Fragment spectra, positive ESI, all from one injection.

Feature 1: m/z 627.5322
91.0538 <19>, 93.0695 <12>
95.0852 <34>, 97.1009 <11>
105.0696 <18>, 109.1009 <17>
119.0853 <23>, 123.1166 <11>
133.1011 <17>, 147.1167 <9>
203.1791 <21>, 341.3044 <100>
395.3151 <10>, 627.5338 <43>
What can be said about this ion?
Tentative composition C41H71O4+. It comes off at 17.0 min.
Peak assignments: 627.5338: precursor; 395.3151: C24H43O4+; 341.3044: C21H41O3+; 203.1791: C15H23+; 147.1167: C11H15+; 133.1011: C10H13+; 123.1166: C9H15+; 119.0853: C9H11+; 109.1009: C8H13+; 105.0696: C8H9+; 97.1009: C7H13+; 95.0852: C7H11+; 93.0695: C7H9+; 91.0538: C7H7+

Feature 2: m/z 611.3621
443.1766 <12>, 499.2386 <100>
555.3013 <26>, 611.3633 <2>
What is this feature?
Tentative composition C40H52O3P+. It comes off at 16.4 min.
Peak assignments: 611.3633: precursor; 555.3013: C36H44O3P+ (C4H8 lost); 499.2386: C32H36O3P+; 443.1766: C28H28O3P+
Chance of each structure for C40H51O3P [M+H]+: CC(C)(C)c1ccc(OP(Oc2ccc(-c3ccccc3)cc2)Oc2ccc(C(C)(C)C)cc2C(C)(C)C)c(C(C)(C)C)c1 (in silico): 10%; other: 90%

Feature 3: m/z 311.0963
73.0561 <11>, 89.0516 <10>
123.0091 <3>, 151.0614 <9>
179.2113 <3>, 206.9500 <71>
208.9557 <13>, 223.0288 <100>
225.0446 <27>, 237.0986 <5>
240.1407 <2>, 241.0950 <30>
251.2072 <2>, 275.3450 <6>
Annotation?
Reads as siloxane background ion. This scan alone may not settle the call. It comes off at 16.5 min.

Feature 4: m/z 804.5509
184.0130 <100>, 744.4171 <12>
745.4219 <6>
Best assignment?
Tentative composition C46H79NO8P+. This scan alone may not settle the call. It comes off at 16.3 min.

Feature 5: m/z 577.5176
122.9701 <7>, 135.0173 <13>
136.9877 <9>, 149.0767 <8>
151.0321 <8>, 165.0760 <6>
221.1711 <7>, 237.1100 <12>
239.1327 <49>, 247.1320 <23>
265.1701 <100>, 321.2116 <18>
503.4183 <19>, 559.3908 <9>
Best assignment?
Composition C37H69O4+; not identified further. This scan alone may not settle the call. Some main peaks are unassigned, so the spectrum may be mixed. It comes off at 16.7 min.

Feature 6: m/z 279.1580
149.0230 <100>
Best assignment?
Likely formula C16H22O4 ([M+H]+, ion C16H23O4+). It comes off at 16.4 min.
Peak assignments: 149.0230: C8H5O3+
Chance of each structure for C16H22O4 [M+H]+: Dibutyl phthalate, CCCCOC(=O)c1ccccc1C(=O)OCCCC: 27%; Diisobutyl phthalate, CC(C)COC(=O)c1ccccc1C(=O)OCC(C)C: 8%; Octyl hydrogen phthalate, CCCCCCCCOC(=O)c1ccccc1C(=O)O: 7%; other: 58%

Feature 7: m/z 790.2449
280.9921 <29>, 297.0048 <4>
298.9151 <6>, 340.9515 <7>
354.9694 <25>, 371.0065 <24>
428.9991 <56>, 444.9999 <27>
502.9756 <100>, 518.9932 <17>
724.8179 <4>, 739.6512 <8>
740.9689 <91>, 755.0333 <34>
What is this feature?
Reads as siloxane background ion. This scan alone may not settle the call. It comes off at 17.0 min.

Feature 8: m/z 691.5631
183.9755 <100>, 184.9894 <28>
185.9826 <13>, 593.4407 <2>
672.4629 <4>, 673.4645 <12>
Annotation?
Reads as inorganic or metal-containing ion. This scan alone may not settle the call. It comes off at 17.1 min.

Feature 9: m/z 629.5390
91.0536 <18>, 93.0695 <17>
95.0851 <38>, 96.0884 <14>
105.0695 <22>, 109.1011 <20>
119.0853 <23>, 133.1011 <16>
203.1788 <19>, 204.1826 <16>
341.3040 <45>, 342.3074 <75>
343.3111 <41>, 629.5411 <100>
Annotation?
Tentative composition C41H71O4+. What was isolated is the M+2 isotope of that ion. It comes off at 17.0 min.

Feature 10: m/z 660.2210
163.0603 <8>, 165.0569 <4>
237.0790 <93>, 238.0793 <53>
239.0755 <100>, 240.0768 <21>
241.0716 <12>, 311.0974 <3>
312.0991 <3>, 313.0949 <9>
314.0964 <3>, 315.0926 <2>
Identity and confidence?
Not annotated. It comes off at 16.5 min.

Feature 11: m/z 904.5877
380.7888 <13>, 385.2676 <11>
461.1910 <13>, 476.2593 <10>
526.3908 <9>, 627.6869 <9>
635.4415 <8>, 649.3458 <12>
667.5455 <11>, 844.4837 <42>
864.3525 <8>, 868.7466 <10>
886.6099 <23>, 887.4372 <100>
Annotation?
Tentative composition C47H87NO13P+. This scan alone may not settle the call. Some main peaks are unassigned, so the spectrum may be mixed. It comes off at 16.9 min.

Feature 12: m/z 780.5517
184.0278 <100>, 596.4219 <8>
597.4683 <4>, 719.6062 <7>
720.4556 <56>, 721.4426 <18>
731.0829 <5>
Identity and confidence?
Tentative composition C44H79NO8P+. It comes off at 17.1 min.
Peak assignments: 184.0278: C8H9O3P+•

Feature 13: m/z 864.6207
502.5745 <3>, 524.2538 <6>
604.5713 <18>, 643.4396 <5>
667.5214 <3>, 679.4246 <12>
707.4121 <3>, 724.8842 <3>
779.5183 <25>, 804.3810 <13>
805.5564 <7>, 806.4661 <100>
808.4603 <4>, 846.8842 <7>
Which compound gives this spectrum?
Tentative composition C46H90NO11S+. This scan alone may not settle the call. Some main peaks are unassigned, so the spectrum may be mixed. It comes off at 17.3 min.

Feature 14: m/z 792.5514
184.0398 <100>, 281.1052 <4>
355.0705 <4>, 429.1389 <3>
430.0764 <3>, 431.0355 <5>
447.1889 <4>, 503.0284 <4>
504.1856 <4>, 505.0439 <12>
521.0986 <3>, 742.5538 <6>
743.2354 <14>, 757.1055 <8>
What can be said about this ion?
A weak lead: PE 40:5;O, C45H80NO9P, [M+H-H2O]+. It comes off at 17.2 min.
Peak assignments: 184.0398: C11H6NO2+

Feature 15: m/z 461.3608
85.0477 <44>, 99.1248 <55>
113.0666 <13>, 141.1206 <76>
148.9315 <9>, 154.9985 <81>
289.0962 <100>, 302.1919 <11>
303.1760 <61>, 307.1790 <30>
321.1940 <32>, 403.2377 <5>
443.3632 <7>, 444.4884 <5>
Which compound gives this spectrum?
Tentative composition C29H49O4+. This scan alone may not settle the call. Some main peaks are unassigned, so the spectrum may be mixed. It comes off at 16.4 min.

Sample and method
Species: Homo sapiens
Mass spectrometer: LTQ Velos ETD
Clinical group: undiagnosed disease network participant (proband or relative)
Method: LC-MS/MS lipidomics positive mode
Material: blood plasma
Study: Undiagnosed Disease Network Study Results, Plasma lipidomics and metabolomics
